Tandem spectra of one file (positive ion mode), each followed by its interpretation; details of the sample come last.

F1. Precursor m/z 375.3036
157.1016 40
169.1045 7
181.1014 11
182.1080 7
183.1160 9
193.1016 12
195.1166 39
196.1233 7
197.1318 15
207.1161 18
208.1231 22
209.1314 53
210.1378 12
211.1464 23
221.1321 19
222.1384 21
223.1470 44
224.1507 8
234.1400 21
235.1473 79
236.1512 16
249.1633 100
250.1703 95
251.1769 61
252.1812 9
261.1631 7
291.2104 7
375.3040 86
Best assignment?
Best ion formula, uncertain: C28H39+. This scan alone may not settle the call. Confidence 0.90. Elutes at 478 s.
Peak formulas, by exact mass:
  157.1016 = C12H13+
  181.1014 = C14H13+
  183.1160 = C14H15+
  195.1166 = C15H15+
  197.1318 = C15H17+
  207.1161 = C16H15+
  208.1231 = C16H16+•
  209.1314 = C16H17+
  211.1464 = C16H19+
  221.1321 = C17H17+
  222.1384 = C17H18+•
  223.1470 = C17H19+
  234.1400 = C18H18+•
  235.1473 = C18H19+
  249.1633 = C19H21+
  250.1703 = C19H22+•
  261.1631 = C20H21+
  291.2104 = C22H27+ loss of C6H12
  375.3040 = C28H39+ precursor

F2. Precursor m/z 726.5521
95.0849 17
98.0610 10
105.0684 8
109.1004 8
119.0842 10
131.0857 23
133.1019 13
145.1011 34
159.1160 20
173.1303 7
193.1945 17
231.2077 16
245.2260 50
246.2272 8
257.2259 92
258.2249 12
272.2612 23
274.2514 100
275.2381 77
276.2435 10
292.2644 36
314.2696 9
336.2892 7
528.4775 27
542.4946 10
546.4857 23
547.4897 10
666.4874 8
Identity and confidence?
C41H76NO9+; most likely C41H75NO9 as [M+H]+. No structure assigned. Confidence 0.95. Elutes at 483 s.
Peak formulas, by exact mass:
  95.0849 = C7H11+
  109.1004 = C8H13+
  119.0842 = C9H11+
  131.0857 = C10H11+
  145.1011 = C11H13+
  159.1160 = C12H15+
  193.1945 = C14H25+
  245.2260 = C18H29+
  257.2259 = C19H29+
  274.2514 = C19H32N+
  314.2696 = C18H36NO3+
  336.2892 = C21H38NO2+
  528.4775 = C35H62NO2+
  546.4857 = C35H64NO3+

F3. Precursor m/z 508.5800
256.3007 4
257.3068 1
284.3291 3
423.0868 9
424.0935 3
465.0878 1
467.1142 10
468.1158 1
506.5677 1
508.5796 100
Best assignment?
C35H74N+; most likely C35H74N as [M]+. No structure assigned. Elutes at 484 s.

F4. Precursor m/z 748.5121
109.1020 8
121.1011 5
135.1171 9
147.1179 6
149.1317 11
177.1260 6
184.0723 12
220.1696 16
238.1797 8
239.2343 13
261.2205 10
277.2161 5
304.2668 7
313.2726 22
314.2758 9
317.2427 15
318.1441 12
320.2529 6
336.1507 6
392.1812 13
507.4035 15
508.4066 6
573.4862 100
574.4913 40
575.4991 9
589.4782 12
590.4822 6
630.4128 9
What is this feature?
C39H75NO10P+; most likely C39H74NO10P as [M+H]+. No structure assigned. Likely class: Glycerophospholipids. Confidence 0.79. Elutes at 489 s.
Peak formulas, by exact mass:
  121.1011 = C9H13+
  135.1171 = C10H15+
  149.1317 = C11H17+
  177.1260 = C12H17O+
  184.0723 = C5H15NO4P+
  220.1696 = C14H22NO+
  238.1797 = C14H24NO2+
  261.2205 = C18H29O+
  277.2161 = C18H29O2+
  313.2726 = C19H37O3+
  318.1441 = C14H25NO5P+
  392.1812 = C17H31NO7P+
  507.4035 = C31H55O5+
  573.4862 = C37H65O4+
  575.4991 = C37H67O4+
  589.4782 = C37H65O5+
  630.4128 = C33H61NO8P+

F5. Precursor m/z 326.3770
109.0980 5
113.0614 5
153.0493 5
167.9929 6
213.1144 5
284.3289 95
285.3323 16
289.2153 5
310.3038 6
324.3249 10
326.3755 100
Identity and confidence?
The ion is C22H48N+. This scan alone may not settle the call. Confidence 0.92. Elutes at 496 s.
Peak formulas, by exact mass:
  284.3289 = C19H42N+ loss of C3H6
  326.3755 = C22H48N+ precursor

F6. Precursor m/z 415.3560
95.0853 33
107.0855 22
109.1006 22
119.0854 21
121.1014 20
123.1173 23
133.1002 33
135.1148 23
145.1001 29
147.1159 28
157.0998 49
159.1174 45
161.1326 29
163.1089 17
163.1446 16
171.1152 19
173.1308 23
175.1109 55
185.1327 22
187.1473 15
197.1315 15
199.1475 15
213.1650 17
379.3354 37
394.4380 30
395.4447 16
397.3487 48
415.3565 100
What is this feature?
C28H47O2+; most likely C28H46O2 as [M+H]+. No structure assigned. Likely class: Steroids and steroid derivatives. Confidence 0.82. Elutes at 501 s.
Possible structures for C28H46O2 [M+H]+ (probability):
  CC(C)C(C)CCC(C)C1CCC2C3C(C=O)=C4CC(O)CCC4(C)C3CCC12C (0.17)
  7-Ketocampesterol, CC(C)C(C)CCC(C)C1CCC2C3C(=O)C=C4CC(O)CCC4(C)C3CCC12C (0.12)
  CCC(CCCC1CCC2C3C(=O)C=C4CC(O)CCC4(C)C3CCC12C)C(C)C (0.03)
  something else (0.68)
Peak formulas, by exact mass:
  95.0853 = C7H11+
  107.0855 = C8H11+
  109.1006 = C8H13+
  119.0854 = C9H11+
  121.1014 = C9H13+
  123.1173 = C9H15+
  133.1002 = C10H13+
  145.1001 = C11H13+
  147.1159 = C11H15+
  157.0998 = C12H13+
  161.1326 = C12H17+
  171.1152 = C13H15+
  175.1109 = C12H15O+
  185.1327 = C14H17+
  187.1473 = C14H19+
  197.1315 = C15H17+
  199.1475 = C15H19+
  379.3354 = C28H43+ loss of 2 H2O
  415.3565 = C28H47O2+ precursor

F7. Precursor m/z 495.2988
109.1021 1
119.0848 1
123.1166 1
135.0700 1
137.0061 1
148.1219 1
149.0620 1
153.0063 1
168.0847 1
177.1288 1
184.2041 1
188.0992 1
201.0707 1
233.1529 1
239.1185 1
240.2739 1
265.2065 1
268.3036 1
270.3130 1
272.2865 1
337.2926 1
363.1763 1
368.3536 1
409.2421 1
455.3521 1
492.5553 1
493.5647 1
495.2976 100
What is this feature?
The ion is C29H45NaO3P+. Another ion of the same compound would help confirm this. Elutes at 507 s.

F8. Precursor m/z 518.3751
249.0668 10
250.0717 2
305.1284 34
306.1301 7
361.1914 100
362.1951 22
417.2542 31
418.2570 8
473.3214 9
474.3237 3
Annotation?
Formula candidates: C31H53NO3P+ (63% of fragment height). Elutes at 507 s.

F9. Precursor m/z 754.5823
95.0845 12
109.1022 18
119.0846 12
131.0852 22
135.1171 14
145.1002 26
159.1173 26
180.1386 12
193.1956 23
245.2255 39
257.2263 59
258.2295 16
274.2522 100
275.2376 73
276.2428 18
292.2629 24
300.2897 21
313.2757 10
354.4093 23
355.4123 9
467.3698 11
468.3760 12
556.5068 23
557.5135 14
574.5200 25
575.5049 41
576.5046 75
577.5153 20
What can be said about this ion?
C43H80NO9+; most likely C43H79NO9 as [M+H]+. No structure assigned. Confidence 0.77. Elutes at 511 s.
Peak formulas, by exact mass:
  95.0845 = C7H11+
  119.0846 = C9H11+
  131.0852 = C10H11+
  135.1171 = C10H15+
  145.1002 = C11H13+
  180.1386 = C11H18NO+
  245.2255 = C18H29+
  257.2263 = C19H29+
  274.2522 = C19H32N+
  292.2629 = C19H34NO+
  300.2897 = C18H38NO2+
  354.4093 = C24H52N+
  467.3698 = C28H51O5+
  556.5068 = C37H66NO2+
  557.5135 = C34H69O5+
  574.5200 = C37H68NO3+
  575.5049 = C40H65NO+•
  577.5153 = C37H69O4+

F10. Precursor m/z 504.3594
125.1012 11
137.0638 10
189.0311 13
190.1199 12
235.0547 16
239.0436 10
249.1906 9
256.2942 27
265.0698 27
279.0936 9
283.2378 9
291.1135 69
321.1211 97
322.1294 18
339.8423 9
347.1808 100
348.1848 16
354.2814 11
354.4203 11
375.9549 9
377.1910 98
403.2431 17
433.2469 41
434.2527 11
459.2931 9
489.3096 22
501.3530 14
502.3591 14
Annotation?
Best ion formula, uncertain: C30H51NO3P+. This scan alone may not settle the call. Some main peaks are unassigned, so the spectrum may be mixed. Elutes at 511 s.

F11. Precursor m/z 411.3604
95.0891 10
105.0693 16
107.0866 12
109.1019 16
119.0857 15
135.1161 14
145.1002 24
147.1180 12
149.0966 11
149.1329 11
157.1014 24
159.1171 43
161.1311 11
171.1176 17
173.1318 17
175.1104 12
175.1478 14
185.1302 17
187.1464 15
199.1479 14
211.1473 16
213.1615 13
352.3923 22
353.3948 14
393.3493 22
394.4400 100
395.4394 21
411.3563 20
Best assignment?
Best ion formula, uncertain: C29H47O+. Another ion of the same compound would help confirm this. Confidence 0.90. Elutes at 514 s.
Peak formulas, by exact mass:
  105.0693 = C8H9+
  119.0857 = C9H11+
  135.1161 = C10H15+
  145.1002 = C11H13+
  149.1329 = C11H17+
  157.1014 = C12H13+
  159.1171 = C12H15+
  161.1311 = C12H17+
  173.1318 = C13H17+
  175.1104 = C12H15O+
  175.1478 = C13H19+
  187.1464 = C14H19+
  199.1479 = C15H19+
  211.1473 = C16H19+
  393.3493 = C29H45+ loss of H2O
  411.3563 = C29H47O+ precursor

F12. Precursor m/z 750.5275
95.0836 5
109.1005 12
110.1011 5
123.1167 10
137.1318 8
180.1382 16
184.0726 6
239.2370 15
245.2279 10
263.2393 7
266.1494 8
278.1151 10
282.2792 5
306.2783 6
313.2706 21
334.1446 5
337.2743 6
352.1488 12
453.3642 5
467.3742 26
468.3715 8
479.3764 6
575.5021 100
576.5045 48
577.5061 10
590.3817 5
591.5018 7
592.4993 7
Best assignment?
The ion is C39H77NO10P+. Likely class: Glycerophospholipids. This scan alone may not settle the call. Confidence 0.94. Elutes at 514 s.
Peak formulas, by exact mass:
  109.1005 = C8H13+
  123.1167 = C9H15+
  137.1318 = C10H17+
  180.1382 = C11H18NO+
  184.0726 = C5H15NO4P+
  239.2370 = C16H31O+
  266.1494 = C11H25NO4P+
  282.2792 = C18H36NO+
  306.2783 = C20H36NO+
  337.2743 = C21H37O3+
  352.1488 = C14H27NO7P+
  575.5021 = C37H67O4+
  590.3817 = C30H57NO8P+

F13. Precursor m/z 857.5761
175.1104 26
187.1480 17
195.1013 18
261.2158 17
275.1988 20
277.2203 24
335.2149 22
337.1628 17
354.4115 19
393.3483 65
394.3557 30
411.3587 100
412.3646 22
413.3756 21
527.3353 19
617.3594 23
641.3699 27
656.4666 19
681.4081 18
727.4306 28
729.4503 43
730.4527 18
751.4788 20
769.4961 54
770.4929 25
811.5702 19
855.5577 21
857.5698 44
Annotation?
Precursor loses CH2O2 to 811.5702. Elutes at 514 s.

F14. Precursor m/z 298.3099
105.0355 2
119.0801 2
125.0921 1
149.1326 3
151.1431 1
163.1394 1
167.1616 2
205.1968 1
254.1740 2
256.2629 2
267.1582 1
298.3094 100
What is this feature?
The ion is C19H40NO+. Elutes at 516 s.

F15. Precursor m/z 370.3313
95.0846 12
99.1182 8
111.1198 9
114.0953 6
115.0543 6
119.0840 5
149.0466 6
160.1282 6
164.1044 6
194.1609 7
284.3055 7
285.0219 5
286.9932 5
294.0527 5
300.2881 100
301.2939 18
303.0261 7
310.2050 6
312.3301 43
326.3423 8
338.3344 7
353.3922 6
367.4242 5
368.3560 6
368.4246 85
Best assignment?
C22H44NO3+; most likely C22H43NO3 as [M+H]+. No structure assigned. Elutes at 517 s.

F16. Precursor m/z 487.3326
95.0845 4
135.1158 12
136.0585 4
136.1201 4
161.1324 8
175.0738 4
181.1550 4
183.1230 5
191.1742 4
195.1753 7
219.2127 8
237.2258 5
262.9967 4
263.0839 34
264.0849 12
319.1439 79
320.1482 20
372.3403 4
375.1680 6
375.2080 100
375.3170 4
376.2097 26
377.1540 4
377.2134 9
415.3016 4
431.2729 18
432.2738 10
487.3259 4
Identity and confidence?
C30H48O3P+; most likely C30H47O3P as [M+H]+. No structure assigned. Likely class: Benzene and substituted derivatives. This scan alone may not settle the call. Confidence 0.91. Elutes at 518 s.
Possible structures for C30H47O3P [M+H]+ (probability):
  CCP(=O)(Oc1ccc(C(C)(C)C)cc1C(C)(C)C)Oc1ccc(C(C)(C)C)cc1C(C)(C)C (in silico) (0.07)
  bis(2,4-ditert-butyl-6-methylphenyl) hydrogen phosphite, Cc1cc(C(C)(C)C)cc(C(C)(C)C)c1OP(O)Oc1c(C)cc(C(C)(C)C)cc1C(C)(C)C (0.06)
  bis(2,4-ditert-butylphenyl) ethyl phosphite, CCOP(Oc1ccc(C(C)(C)C)cc1C(C)(C)C)Oc1ccc(C(C)(C)C)cc1C(C)(C)C (0.04)
  bis(2,6-ditert-butyl-4-methylphenyl) hydrogen phosphite, Cc1cc(C(C)(C)C)c(OP(O)Oc2c(C(C)(C)C)cc(C)cc2C(C)(C)C)c(C(C)(C)C)c1 (0.04)
  something else (0.79)
Peak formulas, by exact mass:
  95.0845 = C7H11+
  135.1158 = C10H15+
  161.1324 = C12H17+
  319.1439 = C18H24O3P+
  375.2080 = C22H32O3P+

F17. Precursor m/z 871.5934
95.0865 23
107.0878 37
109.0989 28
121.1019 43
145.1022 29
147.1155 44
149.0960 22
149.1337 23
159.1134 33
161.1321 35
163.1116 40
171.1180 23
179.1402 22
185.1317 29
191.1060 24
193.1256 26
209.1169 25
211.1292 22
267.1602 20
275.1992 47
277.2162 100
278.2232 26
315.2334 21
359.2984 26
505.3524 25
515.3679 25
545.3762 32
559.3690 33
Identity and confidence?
Low-mass fragments fit 163.1116 C11H15O+, 161.1321 C12H17+, 149.0960 C10H13O+, 147.1155 C11H15+. Elutes at 519 s.

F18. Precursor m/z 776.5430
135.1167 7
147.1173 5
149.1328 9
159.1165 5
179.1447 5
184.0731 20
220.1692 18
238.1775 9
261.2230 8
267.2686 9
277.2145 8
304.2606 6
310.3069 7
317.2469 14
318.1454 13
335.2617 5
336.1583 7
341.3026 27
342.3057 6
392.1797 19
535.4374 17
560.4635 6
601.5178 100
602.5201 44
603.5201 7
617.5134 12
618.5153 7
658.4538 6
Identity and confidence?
Best ion formula, uncertain: C41H79NO10P+. Confidence 0.56. Elutes at 520 s.
Peak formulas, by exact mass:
  135.1167 = C10H15+
  147.1173 = C11H15+
  149.1328 = C11H17+
  159.1165 = C12H15+
  184.0731 = C5H15NO4P+
  220.1692 = C14H22NO+
  267.2686 = C18H35O+
  277.2145 = C18H29O2+
  317.2469 = C21H33O2+
  318.1454 = C14H25NO5P+
  336.1583 = C21H22NO3+
  341.3026 = C21H41O3+
  560.4635 = C35H62NO4+
  601.5178 = C39H69O4+
  617.5134 = C39H69O5+

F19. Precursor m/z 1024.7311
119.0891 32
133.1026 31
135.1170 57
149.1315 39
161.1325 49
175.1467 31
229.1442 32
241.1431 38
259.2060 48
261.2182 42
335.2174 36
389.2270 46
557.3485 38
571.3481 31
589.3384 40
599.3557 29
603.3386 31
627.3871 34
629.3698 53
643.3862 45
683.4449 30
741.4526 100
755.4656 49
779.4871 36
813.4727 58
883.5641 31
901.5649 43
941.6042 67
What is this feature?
Low-mass fragments fit 161.1325 C12H17+, 149.1315 C11H17+, 135.1170 C10H15+. Elutes at 521 s.

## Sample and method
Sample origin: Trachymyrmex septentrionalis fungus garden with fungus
MS platform: maXis
Sample: method: C18 reverse phase, ESI positive, maXis Q-TOF; material: fungus garden; extract: dichloromethane-methanol 2:1; strain: JKS1884
Data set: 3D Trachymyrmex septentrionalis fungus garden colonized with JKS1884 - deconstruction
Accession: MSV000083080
